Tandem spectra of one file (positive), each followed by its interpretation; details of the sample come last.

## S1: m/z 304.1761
    ion 86.097: 6 = C5H12N+
    ion 98.060: 7 = C5H8NO+
    ion 110.071: 3
    ion 120.081: 4 = C8H10N+ loss of C7H12N4O2
    ion 159.113: 4 = C7H15N2O2+ loss of C8H7N3
    ion 172.112: 2
    ion 173.092: 2
    ion 175.087: 2
    ion 200.107: 4 = C13H14NO+ loss of C2H8N4O
    ion 216.150: 2
    ion 217.134: 23 = C13H17N2O+ loss of C2H5N3O
    ion 244.144: 5 = C14H18N3O+ loss of CH4N2O
    ion 245.128: 90 = C14H17N2O2+ loss of CH5N3
    ion 287.150: 15 = C15H19N4O2+ loss of NH3
    ion 304.176: 100 = precursor
Call: Likely N=C(N)NCCCC1NC(=O)C(Cc2ccccc2)NC1=O or a close isomer (C15H21N5O2, [M+H]+). Class: Carboxylic acids and derivatives. (p = 0.75). It comes off at 46 s.
Structure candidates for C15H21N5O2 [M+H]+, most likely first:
  N=C(N)NCCCC1NC(=O)C(Cc2ccccc2)NC1=O 0.75
  none of these 0.25

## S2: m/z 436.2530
    ion 86.060: 1 = C4H8NO+
    ion 86.096: 1 = C5H12N+
    ion 110.071: 1 = C5H8N3+
    ion 115.087: 1 = C5H11N2O+
    ion 120.081: 1 = C8H10N+
    ion 127.087: 1 = C6H11N2O+
    ion 128.071: 1 = C6H10NO2+
    ion 136.076: 1 = C8H10NO+
    ion 155.083: 1
    ion 171.077: 1 = C7H11N2O3+
    ion 236.137: 8 = C10H19N3NaO2+
    ion 304.163: 3 = C14H23N3NaO3+ loss of C5H12N2O2
    ion 349.221: 14 = C16H30N4NaO3+ loss of C3H5NO2
    ion 361.224: 1 = C19H29N4O3+ loss of H6NNaO2
    ion 391.234: 2
    ion 406.243: 14 = C18H33N5NaO4+ loss of CH2O
    ion 436.254: 100 = precursor
Call: Best ion formula, uncertain: C19H35N5NaO5+. (p = 0.75). It comes off at 100 s.

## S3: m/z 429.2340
    ion 84.045: 15 = C4H6NO+
    ion 86.060: 33 = C4H8NO+
    ion 86.096: 57 = C5H12N+
    ion 102.055: 8 = C4H8NO2+
    ion 110.071: 10 = C5H8N3+
    ion 118.086: 30 = C5H12NO2+
    ion 120.081: 10 = C8H10N+
    ion 127.087: 4
    ion 129.102: 11 = C6H13N2O+
    ion 136.076: 12 = C8H10NO+
    ion 138.091: 4
    ion 155.118: 12 = C8H15N2O+
    ion 169.134: 4 = C9H17N2O+
    ion 173.128: 25 = C8H17N2O2+
    ion 177.102: 4
    ion 181.097: 10 = C9H13N2O2+
    ion 183.113: 52 = C9H15N2O2+
    ion 185.165: 10 = C10H21N2O+
    ion 189.087: 14 = C7H13N2O4+
    ion 197.128: 4
    ion 198.026: 4
    ion 201.123: 20 = C9H17N2O3+
    ion 211.109: 13 = C10H15N2O3+
    ion 219.134: 100 = C9H19N2O4+
    ion 231.134: 13 = C10H19N2O4+ loss of C9H14N2O3
    ion 242.150: 7 = C11H20N3O3+ loss of C8H13NO4
    ion 245.096: 7
    ion 284.161: 4
    ion 294.144: 8 = C14H20N3O4+ loss of C5H13NO3
    ion 294.179: 8
    ion 312.155: 45 = C14H22N3O5+ loss of C5H11NO2
    ion 313.140: 9 = C14H21N2O6+ loss of C5H12N2O
    ion 365.218: 29 = C18H29N4O4+ loss of CH2O2 + H2O
    ion 383.228: 4
    ion 393.212: 8 = C19H29N4O5+ loss of 2 H2O
    ion 411.224: 22 = C19H31N4O6+ loss of H2O
Call: Likely formula C19H32N4O7 ([M+H]+, ion C19H33N4O7+). Class: Polypeptides. (p = 0.88). It comes off at 124 s.
Structure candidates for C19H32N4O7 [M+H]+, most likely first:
  CC(C)C(NC(=O)C(NC(=O)C(NC(=O)C1CCC(=O)N1)C(C)C)C(C)O)C(=O)O (in silico) 0.20
  none of these 0.80

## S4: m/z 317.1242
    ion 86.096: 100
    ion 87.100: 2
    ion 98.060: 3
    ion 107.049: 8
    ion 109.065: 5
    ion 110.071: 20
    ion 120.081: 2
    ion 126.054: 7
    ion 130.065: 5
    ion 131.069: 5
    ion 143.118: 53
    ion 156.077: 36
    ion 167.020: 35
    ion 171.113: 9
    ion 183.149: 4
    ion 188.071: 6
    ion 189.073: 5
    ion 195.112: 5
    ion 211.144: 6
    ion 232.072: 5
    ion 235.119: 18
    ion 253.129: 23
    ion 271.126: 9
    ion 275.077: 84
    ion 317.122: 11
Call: Precursor loses C3H6 to 275.077. Low-mass fragments fit 156.077 C6H10N3O2+, 143.118 C7H15N2O+, 110.071 C5H8N3+, 86.096 C5H12N+. Tentative formulas, best first: C15H17N4O4+ (91% of fragment height). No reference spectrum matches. It comes off at 131 s.

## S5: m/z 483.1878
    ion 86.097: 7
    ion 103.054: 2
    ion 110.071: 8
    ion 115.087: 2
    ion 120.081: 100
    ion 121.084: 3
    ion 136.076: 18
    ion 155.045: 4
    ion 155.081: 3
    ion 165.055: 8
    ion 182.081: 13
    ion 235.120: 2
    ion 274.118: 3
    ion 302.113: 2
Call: Low-mass fragments fit 136.076 C8H10NO+, 120.081 C8H10N+, 110.071 C5H8N3+, 86.097 C5H12N+. Formula: undetermined. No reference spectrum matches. It comes off at 133 s.

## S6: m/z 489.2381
    ion 84.045: 4
    ion 86.060: 10 = C4H8NO+
    ion 86.097: 30 = C5H12N+
    ion 87.100: 3
    ion 110.071: 4 = C5H8N3+
    ion 113.107: 2
    ion 115.087: 4
    ion 120.081: 9 = C8H10N+
    ion 127.086: 4
    ion 129.103: 4 = C6H13N2O+
    ion 136.076: 8 = C8H10NO+
    ion 141.102: 10 = C7H13N2O+
    ion 143.118: 3
    ion 169.134: 5 = C9H17N2O+
    ion 183.113: 17 = C9H15N2O2+
    ion 193.097: 4
    ion 211.108: 8 = C10H15N2O3+
    ion 212.139: 2
    ion 215.139: 30 = C10H19N2O3+
    ion 216.123: 3
    ion 223.108: 5 = C11H15N2O3+
    ion 233.132: 5
    ion 258.181: 3
    ion 261.127: 9
    ion 266.149: 8 = C13H20N3O3+
    ion 276.134: 2
    ion 279.136: 32 = C11H23N2O4S+
    ion 294.144: 15 = C14H20N3O4+ loss of C7H17NO3S
    ion 358.143: 100 = C15H24N3O5S+ loss of C6H13NO2
    ion 379.235: 11 = C19H31N4O4+ loss of C2H6O3S
    ion 405.715: 2
    ion 411.260: 2
    ion 425.239: 22 = C20H33N4O6+ loss of CH4OS
    ion 489.243: 33 = precursor
Call: Best ion formula, uncertain: C21H37N4O7S+. (p = 0.57). It comes off at 142 s.

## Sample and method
Source: Homo sapiens
Acquired on: Q Exactive
Preparation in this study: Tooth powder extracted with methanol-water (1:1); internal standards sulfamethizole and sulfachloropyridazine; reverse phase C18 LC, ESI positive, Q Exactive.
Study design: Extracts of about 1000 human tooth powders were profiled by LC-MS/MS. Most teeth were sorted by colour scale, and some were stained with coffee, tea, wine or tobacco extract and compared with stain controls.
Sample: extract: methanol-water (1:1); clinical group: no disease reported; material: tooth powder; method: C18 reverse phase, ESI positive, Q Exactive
Project: phase2 1000 teeth
